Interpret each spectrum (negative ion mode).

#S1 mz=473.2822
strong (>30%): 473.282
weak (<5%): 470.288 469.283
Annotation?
Ion formula C28H42O4P-; adduct and structure open. This scan alone may not settle the call.

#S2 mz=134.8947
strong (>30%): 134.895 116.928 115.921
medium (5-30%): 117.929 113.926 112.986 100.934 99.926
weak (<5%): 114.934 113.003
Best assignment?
Likely inorganic or metal-containing ion.

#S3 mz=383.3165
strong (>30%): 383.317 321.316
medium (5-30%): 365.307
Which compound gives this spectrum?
Losses from the precursor: H2O to 365.307. C23H43O4-; most likely C23H44O4 as [M-H]-. No structure assigned. Class: Fatty Acyls.

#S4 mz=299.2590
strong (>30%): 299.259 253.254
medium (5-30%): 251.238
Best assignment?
Losses from the precursor: CH2O2 to 253.254. Ion formula C18H35O3-; adduct and structure open. Class: Fatty Acyls.

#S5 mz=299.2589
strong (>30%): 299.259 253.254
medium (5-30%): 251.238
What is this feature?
Losses from the precursor: CH2O2 to 253.254. Fragments: 253.254 C17H33O-, 251.238 C17H31O-. Ion formula C18H35O3-; adduct and structure open. Class: Fatty Acyls.

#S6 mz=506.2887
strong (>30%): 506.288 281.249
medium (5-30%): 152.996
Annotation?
Fragments: 281.249 C18H33O2-, 152.996 C3H6O5P-. C24H45NO8P-; most likely C24H46NO8P as [M-H]-. No structure assigned. Class: Glycerophospholipids.
Ranked candidates for C24H46NO8P [M-H]-: 0.07 CCCCCCCCC=CCCCCCCCC(=O)OCC(O)COP(=O)(O)OCCNC=O (in silico); 0.04 CCCCCCCCC=CCCCCCCCC(=O)OCC(C)OP(=O)(O)OCC(N)C(=O)O; 0.89 something else

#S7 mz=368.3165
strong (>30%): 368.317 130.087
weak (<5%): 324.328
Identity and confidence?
C22H42NO3-; most likely C22H43NO3 as [M-H]-. No structure assigned. Class: Carboxylic acids and derivatives.
Ranked candidates for C22H43NO3 [M-H]-: 0.30 Leu-C16:0, CCCCCCCCCCCCCCCC(=O)NC(CC(C)C)C(=O)O; 0.13 N-Palmitoyl isoleucine, CCCCCCCCCCCCCCCC(=O)NC(C(=O)O)C(C)CC; 0.04 6-(hexadecanoylamino)hexanoic acid, CCCCCCCCCCCCCCCC(=O)NCCCCCC(=O)O; 0.53 something else

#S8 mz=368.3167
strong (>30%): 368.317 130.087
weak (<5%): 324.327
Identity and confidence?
C22H42NO3-; most likely C22H43NO3 as [M-H]-. No structure assigned. Class: Carboxylic acids and derivatives.
Ranked candidates for C22H43NO3 [M-H]-: 0.30 Leu-C16:0, CCCCCCCCCCCCCCCC(=O)NC(CC(C)C)C(=O)O; 0.13 N-Palmitoyl isoleucine, CCCCCCCCCCCCCCCC(=O)NC(C(=O)O)C(C)CC; 0.04 6-(hexadecanoylamino)hexanoic acid, CCCCCCCCCCCCCCCC(=O)NCCCCCC(=O)O; 0.53 something else

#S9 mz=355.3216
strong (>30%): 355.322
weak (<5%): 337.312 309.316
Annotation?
Losses from the precursor: H2O to 337.312, CH2O2 to 309.316. Ion formula C22H43O3-; adduct and structure open. Class: Fatty Acyls.

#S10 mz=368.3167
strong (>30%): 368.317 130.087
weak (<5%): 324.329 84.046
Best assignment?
Tentatively Leu-C16:0, CCCCCCCCCCCCCCCC(=O)NC(CC(C)C)C(=O)O or a related isomer (C22H43NO3, [M-H]-). Class: Carboxylic acids and derivatives.
Ranked candidates for C22H43NO3 [M-H]-: 0.51 Leu-C16:0, CCCCCCCCCCCCCCCC(=O)NC(CC(C)C)C(=O)O; 0.14 N-Palmitoyl isoleucine, CCCCCCCCCCCCCCCC(=O)NC(C(=O)O)C(C)CC; 0.09 6-(hexadecanoylamino)hexanoic acid, CCCCCCCCCCCCCCCC(=O)NCCCCCC(=O)O; 0.04 2-(hexadecanoylamino)hexanoic acid, CCCCCCCCCCCCCCCC(=O)NC(CCCC)C(=O)O; 0.22 something else

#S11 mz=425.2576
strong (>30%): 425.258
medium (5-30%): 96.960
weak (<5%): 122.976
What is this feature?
Peaks explained: 122.976 C2H3O4S-, 96.960 HO4S-. Tentatively 2-[2-(2-tetradecoxyethoxy)ethoxy]ethyl hydrogen sulfate, CCCCCCCCCCCCCCOCCOCCOCCOS(=O)(=O)O or a related isomer (C20H42O7S, [M-H]-). Class: Organic sulfuric acids and derivatives.
Ranked candidates for C20H42O7S [M-H]-: 0.51 2-[2-(2-tetradecoxyethoxy)ethoxy]ethyl hydrogen sulfate, CCCCCCCCCCCCCCOCCOCCOCCOS(=O)(=O)O; 0.49 something else

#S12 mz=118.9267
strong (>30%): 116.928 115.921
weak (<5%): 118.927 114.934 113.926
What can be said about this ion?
Likely inorganic or metal-containing ion.

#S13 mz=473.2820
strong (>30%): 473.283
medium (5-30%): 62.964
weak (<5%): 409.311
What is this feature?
Tentative composition C28H42O4P-.

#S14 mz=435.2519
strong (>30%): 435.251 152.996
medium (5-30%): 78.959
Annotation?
Fragments: 152.996 C3H6O5P-, 78.959 O3P-. C21H40O7P-; most likely C21H41O7P as [M-H]-. No structure assigned. Class: Glycerophospholipids.

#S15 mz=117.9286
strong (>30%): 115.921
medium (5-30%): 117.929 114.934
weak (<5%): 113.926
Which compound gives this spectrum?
Likely inorganic or metal-containing ion.

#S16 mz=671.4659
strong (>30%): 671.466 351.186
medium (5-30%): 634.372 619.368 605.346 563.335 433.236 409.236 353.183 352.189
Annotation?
Ion formula C37H68O8P-; adduct and structure open. This scan alone may not settle the call.

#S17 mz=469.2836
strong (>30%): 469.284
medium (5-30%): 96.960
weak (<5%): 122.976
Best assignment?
Peaks explained: 122.976 C2H3O4S-, 96.960 HO4S-. Tentatively CCCCCCCCCCCCCCOCCOCCOCCOCCOS(=O)(=O)O or a related isomer (C22H46O8S, [M-H]-). Class: Organic sulfuric acids and derivatives.
Ranked candidates for C22H46O8S [M-H]-: 0.51 CCCCCCCCCCCCCCOCCOCCOCCOCCOS(=O)(=O)O; 0.49 something else

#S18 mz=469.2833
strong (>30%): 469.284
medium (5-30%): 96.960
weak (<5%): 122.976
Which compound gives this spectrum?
Tentatively CCCCCCCCCCCCCCOCCOCCOCCOCCOS(=O)(=O)O or a related isomer (C22H46O8S, [M-H]-). Class: Organic sulfuric acids and derivatives.
Ranked candidates for C22H46O8S [M-H]-: 0.51 CCCCCCCCCCCCCCOCCOCCOCCOCCOS(=O)(=O)O; 0.49 something else

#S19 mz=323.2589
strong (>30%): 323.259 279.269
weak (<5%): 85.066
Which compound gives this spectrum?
Losses from the precursor: CO2 to 279.269. C20H35O3-; most likely C20H36O3 as [M-H]-. No structure assigned.

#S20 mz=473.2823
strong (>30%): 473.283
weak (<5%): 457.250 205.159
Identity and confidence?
Tentative composition C28H42O4P-. This scan alone may not settle the call.
Ranked candidates for C28H43O4P [M-H]-: 0.18 CC(C)(C)c1cc(-c2cc(C(C)(C)C)cc(C(C)(C)C)c2OP(O)O)c(O)c(C(C)(C)C)c1; 0.03 bis(4-octylphenyl) hydrogen phosphate, CCCCCCCCc1ccc(OP(=O)(O)Oc2ccc(CCCCCCCC)cc2)cc1; 0.79 something else

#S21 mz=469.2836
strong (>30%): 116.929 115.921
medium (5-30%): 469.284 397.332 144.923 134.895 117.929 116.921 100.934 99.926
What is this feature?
Ion formula C22H45O8S-; adduct and structure open. This scan alone may not settle the call. Much of the strong signal is not assigned to this ion.

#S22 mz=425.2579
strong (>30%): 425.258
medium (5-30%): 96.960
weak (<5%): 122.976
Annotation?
Tentatively 2-[2-(2-tetradecoxyethoxy)ethoxy]ethyl hydrogen sulfate, CCCCCCCCCCCCCCOCCOCCOCCOS(=O)(=O)O or a related isomer (C20H42O7S, [M-H]-). Class: Organic sulfuric acids and derivatives.
Ranked candidates for C20H42O7S [M-H]-: 0.51 2-[2-(2-tetradecoxyethoxy)ethoxy]ethyl hydrogen sulfate, CCCCCCCCCCCCCCOCCOCCOCCOS(=O)(=O)O; 0.49 something else

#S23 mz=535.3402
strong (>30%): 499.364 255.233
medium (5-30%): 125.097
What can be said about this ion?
Losses from the precursor: HCl to 499.364. Assigned ions: 499.364 C28H51O7-, 255.233 C16H31O2-. Tentative composition C28H52ClO7-.

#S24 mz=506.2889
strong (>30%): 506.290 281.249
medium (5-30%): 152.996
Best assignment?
C24H45NO8P-; most likely C24H46NO8P as [M-H]-. No structure assigned. Class: Glycerophospholipids.
Ranked candidates for C24H46NO8P [M-H]-: 0.13 CCCCCCCCC=CCCCCCCCC(=O)OCC(O)COP(=O)(O)OCCNC=O (in silico); 0.06 CCCCCCCCC=CCCCCCCCC(=O)OCC(C)OP(=O)(O)OCC(N)C(=O)O; 0.81 something else

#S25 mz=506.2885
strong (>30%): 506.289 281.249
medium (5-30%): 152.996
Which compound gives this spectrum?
C24H45NO8P-; most likely C24H46NO8P as [M-H]-. No structure assigned. Class: Glycerophospholipids.
Ranked candidates for C24H46NO8P [M-H]-: 0.13 CCCCCCCCC=CCCCCCCCC(=O)OCC(O)COP(=O)(O)OCCNC=O (in silico); 0.06 CCCCCCCCC=CCCCCCCCC(=O)OCC(C)OP(=O)(O)OCC(N)C(=O)O; 0.81 something else

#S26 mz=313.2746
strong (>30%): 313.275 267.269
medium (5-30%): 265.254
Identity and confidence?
Losses from the precursor: CH2O2 to 267.269. Assigned ions: 267.269 C18H35O-, 265.254 C18H33O-. Ion formula C19H37O3-; adduct and structure open. Class: Fatty Acyls.

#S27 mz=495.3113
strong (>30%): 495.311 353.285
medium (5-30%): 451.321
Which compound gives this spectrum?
Losses from the precursor: CO2 to 451.321. Ion formula C31H43O5-; adduct and structure open.

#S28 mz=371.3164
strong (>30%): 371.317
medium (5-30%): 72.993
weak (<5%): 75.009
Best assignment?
Ion formula C22H43O4-; adduct and structure open.

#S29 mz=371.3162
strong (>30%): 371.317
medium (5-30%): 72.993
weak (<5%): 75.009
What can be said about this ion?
Ion formula C22H43O4-; adduct and structure open.

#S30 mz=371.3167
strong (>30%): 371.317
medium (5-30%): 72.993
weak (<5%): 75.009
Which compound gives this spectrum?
Ion formula C22H43O4-; adduct and structure open.
